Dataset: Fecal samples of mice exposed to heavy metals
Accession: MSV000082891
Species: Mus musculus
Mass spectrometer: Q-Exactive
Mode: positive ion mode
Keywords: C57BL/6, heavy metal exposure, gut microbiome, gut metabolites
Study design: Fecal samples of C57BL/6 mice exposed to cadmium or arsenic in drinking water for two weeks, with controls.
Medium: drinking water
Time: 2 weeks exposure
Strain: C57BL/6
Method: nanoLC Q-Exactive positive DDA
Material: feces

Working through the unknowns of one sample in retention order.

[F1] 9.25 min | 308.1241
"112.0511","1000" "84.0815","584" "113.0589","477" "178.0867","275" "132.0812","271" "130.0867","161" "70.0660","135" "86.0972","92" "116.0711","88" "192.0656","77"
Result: Likely formula C14H17N3O5 ([M+H]+, ion C14H18N3O5+). Estimated probability 0.80.
Peak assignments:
70.0660 C4H8N+
84.0815 C5H10N+
86.0972 C5H12N+
112.0511 C4H6N3O+ (C10H12O4 lost)
116.0711 C5H10NO2+ (C9H8N2O3 lost)
130.0867 C6H12NO2+ (C8H6N2O3 lost)
132.0812 C9H10N+ (C5H8N2O5 lost)
178.0867 C10H12NO2+ (C4H6N2O3 lost)
192.0656 C10H10NO3+ (C4H8N2O2 lost)

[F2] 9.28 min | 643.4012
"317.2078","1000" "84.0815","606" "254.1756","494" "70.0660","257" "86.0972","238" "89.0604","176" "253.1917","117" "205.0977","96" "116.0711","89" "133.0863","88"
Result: By mass alone: 116.0711 C5H10NO2+, 89.0604 C4H9O2+, 86.0972 C5H12N+, 84.0815 C5H10N+, 70.0660 C4H8N+. Often a marker: 89.0604 (polyethylene glycol unit), 86.0972 (leucine or isoleucine immonium), 84.0815 (lysine or pipecolate immonium); isomers are possible.

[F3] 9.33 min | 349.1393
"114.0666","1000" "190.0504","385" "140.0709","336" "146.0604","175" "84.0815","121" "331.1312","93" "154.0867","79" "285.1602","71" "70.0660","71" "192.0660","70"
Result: Likely formula C17H20N2O6 ([M+H]+, ion C17H21N2O6+). Estimated probability 0.79.
Peak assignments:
70.0660 C4H8N+
84.0815 C5H10N+
140.0709 C7H10NO2+
146.0604 C9H8NO+
154.0867 C8H12NO2+ (C9H9NO4 lost)
190.0504 C10H8NO3+ (C7H13NO3 lost)
192.0660 C10H10NO3+ (C7H11NO3 lost)
331.1312 C17H19N2O5+ (H2O lost)

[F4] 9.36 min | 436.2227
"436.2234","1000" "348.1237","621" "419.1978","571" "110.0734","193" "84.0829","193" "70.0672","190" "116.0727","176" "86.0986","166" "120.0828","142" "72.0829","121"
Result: Likely formula C25H29N3O4 ([M+H]+, ion C25H30N3O4+). Estimated probability 0.77.
Peak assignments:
348.1237 C21H18NO4+ (C4H12N2 lost)
419.1978 C25H27N2O4+ (NH3 lost)
436.2234 precursor

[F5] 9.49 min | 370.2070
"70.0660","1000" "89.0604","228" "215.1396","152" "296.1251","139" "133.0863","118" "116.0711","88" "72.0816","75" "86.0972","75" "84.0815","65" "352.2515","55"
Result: By mass alone: 116.0711 C5H10NO2+, 89.0604 C4H9O2+, 86.0972 C5H12N+, 84.0815 C5H10N+, 72.0816 C4H10N+, 70.0660 C4H8N+. Often a marker: 89.0604 (polyethylene glycol unit), 70.0660 (proline immonium); isomers are possible. Formula candidates: C15H32NO9+ 0.38.

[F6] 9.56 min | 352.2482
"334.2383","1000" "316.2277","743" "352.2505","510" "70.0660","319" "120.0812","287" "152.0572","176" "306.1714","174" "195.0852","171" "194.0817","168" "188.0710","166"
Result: Likely formula C20H33NO4 ([M+H]+, ion C20H34NO4+). Estimated probability 0.75.
Peak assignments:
70.0660 C4H8N+
120.0812 C8H10N+
188.0710 C11H10NO2+ (C9H24O2 lost)
194.0817 C10H12NO3+ (C10H22O lost)
316.2277 C20H30NO2+ (2 H2O lost)
334.2383 C20H32NO3+ (H2O lost)
352.2505 precursor

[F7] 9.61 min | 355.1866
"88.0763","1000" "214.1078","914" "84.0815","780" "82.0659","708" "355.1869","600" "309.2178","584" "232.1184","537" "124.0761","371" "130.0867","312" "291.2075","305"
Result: Ion formula probably C17H27N2O6+. Another ion of the same compound would help confirm this. Estimated probability 0.79.
Peak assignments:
82.0659 C5H8N+
84.0815 C5H10N+
88.0763 C4H10NO+
124.0761 C7H10NO+
130.0867 C6H12NO2+
214.1078 C10H16NO4+ (C7H11NO2 lost)
232.1184 C10H18NO5+ (C7H9NO lost)
355.1869 precursor

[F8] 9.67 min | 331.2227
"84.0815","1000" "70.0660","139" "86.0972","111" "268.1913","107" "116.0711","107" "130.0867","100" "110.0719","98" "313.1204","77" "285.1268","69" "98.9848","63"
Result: By mass alone: 116.0711 C5H10NO2+, 86.0972 C5H12N+, 84.0815 C5H10N+, 70.0660 C4H8N+. Often a marker: 84.0815 (lysine or pipecolate immonium); isomers are possible. Formula candidates: C16H31N2O5+ 0.22.

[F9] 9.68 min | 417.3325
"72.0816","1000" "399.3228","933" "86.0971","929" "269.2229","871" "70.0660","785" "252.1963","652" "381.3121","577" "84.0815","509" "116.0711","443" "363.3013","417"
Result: Likely formula C22H44N2O5 ([M+H]+, ion C22H45N2O5+). Estimated probability 0.74.
Peak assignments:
70.0660 C4H8N+
72.0816 C4H10N+
84.0815 C5H10N+
86.0971 C5H12N+
116.0711 C5H10NO2+
269.2229 C15H29N2O2+ (C7H16O3 lost)
363.3013 C22H39N2O2+ (3 H2O lost)
381.3121 C22H41N2O3+ (2 H2O lost)
399.3228 C22H43N2O4+ (H2O lost)

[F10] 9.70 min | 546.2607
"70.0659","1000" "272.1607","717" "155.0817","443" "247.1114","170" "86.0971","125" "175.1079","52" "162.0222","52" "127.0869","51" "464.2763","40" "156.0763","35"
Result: By mass alone: 86.0971 C5H12N+, 70.0659 C4H8N+. Often a marker: 70.0659 (proline immonium); isomers are possible.

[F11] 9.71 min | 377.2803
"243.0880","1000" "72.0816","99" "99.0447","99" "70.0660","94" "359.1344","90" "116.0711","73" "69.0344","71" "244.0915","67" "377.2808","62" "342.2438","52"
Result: Ion formula probably C22H37N2O3+.

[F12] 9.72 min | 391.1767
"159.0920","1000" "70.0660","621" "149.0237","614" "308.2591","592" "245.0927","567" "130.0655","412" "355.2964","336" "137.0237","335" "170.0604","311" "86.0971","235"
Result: Tentatively H-trp-trp-oh, NC(Cc1c[nH]c2ccccc12)C(=O)NC(Cc1c[nH]c2ccccc12)C(=O)O or a related isomer (C22H22N4O3, [M+H]+). Class: Carboxylic acids and derivatives. Estimated probability 0.61.
Peak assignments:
70.0660 C4H8N+
86.0971 C5H12N+
130.0655 C9H8N+
137.0237 C7H5O3+
149.0237 C8H5O3+
159.0920 C10H11N2+
170.0604 C11H8NO+
245.0927 C13H13N2O3+ (C9H10N2 lost)
Candidates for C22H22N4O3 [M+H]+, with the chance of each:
H-trp-trp-oh, NC(Cc1c[nH]c2ccccc12)C(=O)NC(Cc1c[nH]c2ccccc12)C(=O)O (0.40)
not listed (0.60)

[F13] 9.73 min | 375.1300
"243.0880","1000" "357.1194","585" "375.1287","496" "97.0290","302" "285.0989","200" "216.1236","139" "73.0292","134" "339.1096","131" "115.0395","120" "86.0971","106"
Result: Likely formula C17H18N4O6 ([M+H]+, ion C17H19N4O6+). Class: Pteridines and derivatives. Estimated probability 0.94.
Peak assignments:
73.0292 C3H5O2+
86.0971 C5H12N+
97.0290 C5H5O2+
115.0395 C5H7O3+
285.0989 C14H13N4O3+ (C3H6O3 lost)
339.1096 C17H15N4O4+ (2 H2O lost)
357.1194 C17H17N4O5+ (H2O lost)
375.1287 precursor
Candidates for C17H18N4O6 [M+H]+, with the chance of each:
Vitamin B2 aldehyde, Cc1cc2nc3c(=O)[nH]c(=O)nc-3n(CC(O)C(O)C(O)C=O)c2cc1C (0.30)
Cc1cc2nc3c(=O)[nH]c(=O)nc-3n(CC3OC(O)C(O)C3O)c2cc1C (0.14)
not listed (0.56)

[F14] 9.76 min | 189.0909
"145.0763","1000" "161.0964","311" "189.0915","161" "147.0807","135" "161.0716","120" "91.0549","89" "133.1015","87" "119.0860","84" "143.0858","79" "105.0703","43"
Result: Ion formula C12H13O2+; adduct and structure open. Much of the strong signal is not assigned to this ion.

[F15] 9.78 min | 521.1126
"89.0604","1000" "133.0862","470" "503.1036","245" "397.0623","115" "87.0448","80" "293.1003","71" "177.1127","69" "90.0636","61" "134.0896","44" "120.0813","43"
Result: Losses from the precursor: H2O to 503.1036. By mass alone: 89.0604 C4H9O2+, 87.0448 C4H7O2+. Often a marker: 89.0604 (polyethylene glycol unit); isomers are possible. Formula candidates: C15H25N2O18+ 0.12.

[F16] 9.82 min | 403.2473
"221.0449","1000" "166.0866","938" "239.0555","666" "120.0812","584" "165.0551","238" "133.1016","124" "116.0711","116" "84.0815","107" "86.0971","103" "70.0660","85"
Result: By mass alone: 133.1016 C10H13+, 120.0812 C8H10N+, 116.0711 C5H10NO2+, 86.0971 C5H12N+, 84.0815 C5H10N+, 70.0660 C4H8N+. Often a marker: 120.0812 (phenylalanine immonium); isomers are possible.

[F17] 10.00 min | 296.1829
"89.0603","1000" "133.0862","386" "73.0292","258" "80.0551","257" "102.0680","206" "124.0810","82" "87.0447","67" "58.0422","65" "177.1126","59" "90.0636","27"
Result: By mass alone: 89.0603 C4H9O2+, 87.0447 C4H7O2+, 73.0292 C3H5O2+. Often a marker: 89.0603 (polyethylene glycol unit); isomers are possible.

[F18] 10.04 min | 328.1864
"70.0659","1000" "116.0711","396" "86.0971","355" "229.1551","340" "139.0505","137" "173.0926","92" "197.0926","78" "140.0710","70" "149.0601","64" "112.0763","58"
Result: Likely formula C15H25N3O5 ([M+H]+, ion C15H26N3O5+). Estimated probability 0.84.
Peak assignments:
70.0659 C4H8N+
86.0971 C5H12N+
112.0763 C6H10NO+
116.0711 C5H10NO2+
139.0505 C6H7N2O2+ (C9H19NO3 lost)
140.0710 C7H10NO2+ (C8H16N2O3 lost)
149.0601 C9H9O2+ (C6H17N3O3 lost)
173.0926 C7H13N2O3+ (C8H13NO2 lost)
197.0926 C9H13N2O3+ (C6H13NO2 lost)
229.1551 C11H21N2O3+ (C4H5NO2 lost)

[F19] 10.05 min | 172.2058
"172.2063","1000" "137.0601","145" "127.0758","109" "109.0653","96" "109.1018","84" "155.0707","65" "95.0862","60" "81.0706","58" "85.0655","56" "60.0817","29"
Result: Ion formula probably C11H26N+.

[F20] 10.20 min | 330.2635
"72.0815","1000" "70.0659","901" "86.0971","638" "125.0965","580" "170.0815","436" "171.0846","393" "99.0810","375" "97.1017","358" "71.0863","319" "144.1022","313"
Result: Ion formula probably C18H36NO4+. Estimated probability 0.59.
Peak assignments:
70.0659 C4H8N+
71.0863 C5H11+
72.0815 C4H10N+
86.0971 C5H12N+
97.1017 C7H13+
99.0810 C6H11O+
125.0965 C8H13O+
144.1022 C7H14NO2+ (C11H22O2 lost)
170.0815 C8H12NO3+ (C10H24O lost)

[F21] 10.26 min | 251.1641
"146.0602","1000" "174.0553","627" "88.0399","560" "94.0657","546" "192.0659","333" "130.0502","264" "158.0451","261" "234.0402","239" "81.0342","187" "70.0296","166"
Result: Ion formula probably C15H23O3+. A better scan would help confirm this. Much of the strong signal is not assigned to this ion.

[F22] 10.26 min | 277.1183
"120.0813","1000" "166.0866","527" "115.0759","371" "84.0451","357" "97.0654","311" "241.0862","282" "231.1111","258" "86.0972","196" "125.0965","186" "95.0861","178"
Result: Likely formula C14H16N2O4 ([M+H]+, ion C14H17N2O4+). Class: Carboxylic acids and derivatives. Estimated probability 0.81.
Peak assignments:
84.0451 C4H6NO+ (C10H11NO3 lost)
86.0972 C5H12N+ (C9H5NO4 lost)
95.0861 C7H11+ (C7H6N2O4 lost)
97.0654 C6H9O+ (C8H8N2O3 lost)
115.0759 C6H11O2+ (C8H6N2O2 lost)
120.0813 C8H10N+ (C6H7NO4 lost)
125.0965 C8H13O+ (C6H4N2O3 lost)
166.0866 C9H12NO2+ (C5H5NO2 lost)

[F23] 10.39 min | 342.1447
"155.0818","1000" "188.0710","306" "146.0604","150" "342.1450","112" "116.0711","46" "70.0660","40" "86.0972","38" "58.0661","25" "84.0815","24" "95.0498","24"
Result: Ion formula probably C18H20N3O4+. Estimated probability 0.51.
Peak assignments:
70.0660 C4H8N+
116.0711 C5H10NO2+
146.0604 C9H8NO+ (C9H12N2O3 lost)
155.0818 C7H11N2O2+ (C11H9NO2 lost)
188.0710 C11H10NO2+ (C7H10N2O2 lost)
342.1450 precursor

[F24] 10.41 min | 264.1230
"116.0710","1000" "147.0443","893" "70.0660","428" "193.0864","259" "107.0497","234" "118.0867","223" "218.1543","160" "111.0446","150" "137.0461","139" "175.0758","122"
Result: Ion formula probably C12H19NNaO4+. Another ion of the same compound would help confirm this. Estimated probability 0.59.
Peak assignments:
70.0660 C4H8N+ (C8H11NaO4 lost)
107.0497 C7H7O+ (C5H12NNaO3 lost)
111.0446 C6H7O2+ (C6H12NNaO2 lost)
116.0710 C5H10NO2+ (C7H9NaO2 lost)
118.0867 C5H12NO2+ (C7H7NaO2 lost)
147.0443 C9H7O2+ (C3H12NNaO2 lost)
175.0758 C11H11O2+ (CH8NNaO2 lost)
193.0864 C11H13O3+ (CH6NNaO lost)

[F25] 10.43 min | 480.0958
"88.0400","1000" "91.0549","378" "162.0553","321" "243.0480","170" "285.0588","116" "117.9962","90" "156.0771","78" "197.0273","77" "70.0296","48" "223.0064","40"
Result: By mass alone: 156.0771 C6H10N3O2+, 91.0549 C7H7+, 88.0400 C3H6NO2+. Often a marker: 91.0549 (benzyl or tropylium); isomers are possible.

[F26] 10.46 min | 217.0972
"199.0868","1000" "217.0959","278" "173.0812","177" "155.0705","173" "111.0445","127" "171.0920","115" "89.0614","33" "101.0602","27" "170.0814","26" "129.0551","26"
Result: Likely formula C12H12N2O2 ([M+H]+, ion C12H13N2O2+). Estimated probability 0.88.
Peak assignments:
111.0445 C6H7O2+ (C6H6N2 lost)
171.0920 C11H11N2+ (CH2O2 lost)
199.0868 C12H11N2O+ (H2O lost)
217.0959 precursor

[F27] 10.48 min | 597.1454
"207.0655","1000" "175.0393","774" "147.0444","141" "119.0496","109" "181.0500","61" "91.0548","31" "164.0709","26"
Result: Ion formula probably C26H29O16+. Class: Organooxygen compounds. Estimated probability 0.79.
Peak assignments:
119.0496 C8H7O+
147.0444 C9H7O2+
175.0393 C10H7O3+
181.0500 C9H9O4+
207.0655 C11H11O4+

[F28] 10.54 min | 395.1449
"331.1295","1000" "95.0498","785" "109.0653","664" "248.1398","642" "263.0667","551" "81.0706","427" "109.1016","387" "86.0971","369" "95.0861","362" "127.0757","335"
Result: Losses from the precursor: CH2O2 + H2O to 331.1295. By mass alone: 109.1016 C8H13+, 95.0861 C7H11+, 86.0971 C5H12N+, 81.0706 C6H9+. Often a marker: 86.0971 (leucine or isoleucine immonium); isomers are possible. Formula candidates: C18H23N2O8+ 0.41.

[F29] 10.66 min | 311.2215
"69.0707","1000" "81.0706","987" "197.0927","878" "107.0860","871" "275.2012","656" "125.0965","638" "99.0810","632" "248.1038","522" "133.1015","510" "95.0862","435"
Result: Losses from the precursor: 2 H2O to 275.2012. By mass alone: 133.1015 C10H13+, 107.0860 C8H11+, 95.0862 C7H11+, 81.0706 C6H9+, 69.0707 C5H9+.

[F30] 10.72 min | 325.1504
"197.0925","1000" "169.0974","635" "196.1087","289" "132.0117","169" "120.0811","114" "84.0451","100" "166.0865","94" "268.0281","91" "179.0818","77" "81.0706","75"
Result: Likely formula C14H20N4O5 ([M+H]+, ion C14H21N4O5+). Estimated probability 0.72.
Peak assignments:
81.0706 C6H9+
84.0451 C4H6NO+
120.0811 C8H10N+
166.0865 C9H12NO2+ (C5H9N3O3 lost)
169.0974 C8H13N2O2+ (C6H8N2O3 lost)
179.0818 C9H11N2O2+ (C5H10N2O3 lost)
196.1087 C9H14N3O2+ (C5H7NO3 lost)
197.0925 C9H13N2O3+ (C5H8N2O2 lost)
